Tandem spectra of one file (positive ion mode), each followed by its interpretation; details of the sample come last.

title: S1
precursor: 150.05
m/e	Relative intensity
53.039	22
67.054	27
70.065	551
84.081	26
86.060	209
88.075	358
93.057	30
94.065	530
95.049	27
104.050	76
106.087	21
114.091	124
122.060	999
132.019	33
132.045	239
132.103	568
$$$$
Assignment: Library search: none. No formula scored well. It comes off at 517 s.

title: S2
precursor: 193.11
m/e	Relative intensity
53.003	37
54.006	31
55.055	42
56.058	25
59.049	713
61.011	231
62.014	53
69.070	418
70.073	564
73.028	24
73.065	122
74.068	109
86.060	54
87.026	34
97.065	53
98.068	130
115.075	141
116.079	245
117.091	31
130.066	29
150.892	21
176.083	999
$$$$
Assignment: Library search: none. No formula scored well. Fragments with one fitting formula: 86.060 C4H8NO+, 73.065 C4H9O+, 69.070 C5H9+, 59.049 C3H7O+. It comes off at 518 s.

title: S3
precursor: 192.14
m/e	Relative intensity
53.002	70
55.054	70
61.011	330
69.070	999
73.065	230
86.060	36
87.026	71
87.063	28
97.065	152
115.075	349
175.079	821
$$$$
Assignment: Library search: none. No formula scored well. Fragments with one fitting formula: 97.065 C6H9O+, 73.065 C4H9O+, 69.070 C5H9+, 55.054 C4H7+. It comes off at 521 s.

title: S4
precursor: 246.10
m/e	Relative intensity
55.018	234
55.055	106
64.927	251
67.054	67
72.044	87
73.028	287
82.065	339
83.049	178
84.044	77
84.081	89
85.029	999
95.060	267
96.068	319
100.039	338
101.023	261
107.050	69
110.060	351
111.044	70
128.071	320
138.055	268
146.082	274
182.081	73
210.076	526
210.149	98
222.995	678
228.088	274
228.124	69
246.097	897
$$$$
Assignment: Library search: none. No formula scored well. Fragments with one fitting formula: 111.044 C6H7O2+, 110.060 C6H8NO+, 100.039 C4H6NO2+, 95.060 C5H7N2+, 85.029 C4H5O2+, 84.081 C5H10N+, 84.044 C4H6NO+, 83.049 C5H7O+, 82.065 C5H8N+, 73.028 C3H5O2+, 72.044 C3H6NO+, 67.054 C5H7+, 55.055 C4H7+, 55.018 C3H3O+. It comes off at 521 s.

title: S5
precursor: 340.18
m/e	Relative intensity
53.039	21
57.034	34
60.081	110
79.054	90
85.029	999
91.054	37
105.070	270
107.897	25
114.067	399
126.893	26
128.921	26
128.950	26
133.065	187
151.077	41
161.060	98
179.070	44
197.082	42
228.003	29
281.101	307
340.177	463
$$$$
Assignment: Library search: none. No formula scored well. Fragments with one fitting formula: 105.070 C8H9+, 85.029 C4H5O2+, 79.054 C6H7+, 60.081 C3H10N+. Possible markers: 85.029 (the acylcarnitine marker). It comes off at 524 s.

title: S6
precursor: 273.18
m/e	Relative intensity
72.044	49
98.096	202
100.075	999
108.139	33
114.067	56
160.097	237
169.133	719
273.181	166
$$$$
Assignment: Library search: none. No formula scored well. Fragments with one fitting formula: 160.097 C7H14NO3+, 100.075 C5H10NO+, 98.096 C6H12N+. It comes off at 541 s.

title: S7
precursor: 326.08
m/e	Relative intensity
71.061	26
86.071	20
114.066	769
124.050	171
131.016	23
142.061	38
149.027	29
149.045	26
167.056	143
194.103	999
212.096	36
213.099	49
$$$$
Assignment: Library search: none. No formula scored well. Fragments with one fitting formula: 124.050 C5H6N3O+, 114.066 C4H8N3O+. It comes off at 544 s.

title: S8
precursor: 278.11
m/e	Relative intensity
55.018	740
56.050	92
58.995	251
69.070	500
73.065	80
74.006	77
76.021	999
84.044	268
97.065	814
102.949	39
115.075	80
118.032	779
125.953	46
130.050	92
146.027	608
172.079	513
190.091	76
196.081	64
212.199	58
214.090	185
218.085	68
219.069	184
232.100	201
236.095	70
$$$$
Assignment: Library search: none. No formula scored well. Fragments with one fitting formula: 130.050 C5H8NO3+, 115.075 C6H11O2+, 97.065 C6H9O+, 84.044 C4H6NO+, 73.065 C4H9O+, 69.070 C5H9+, 56.050 C3H6N+. Possible markers: 84.044 (glutamate or glutamine fragment). It comes off at 548 s.

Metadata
Species: Homo sapiens
Instrument: Q Exactive
Clinical group: resistant hypertension patients
Method: pHILIC, Q Exactive, positive mode MS/MS
Extract: chloroform/methanol/water (1:3:1)
Smoking: NonSmoker
Material: urine
Data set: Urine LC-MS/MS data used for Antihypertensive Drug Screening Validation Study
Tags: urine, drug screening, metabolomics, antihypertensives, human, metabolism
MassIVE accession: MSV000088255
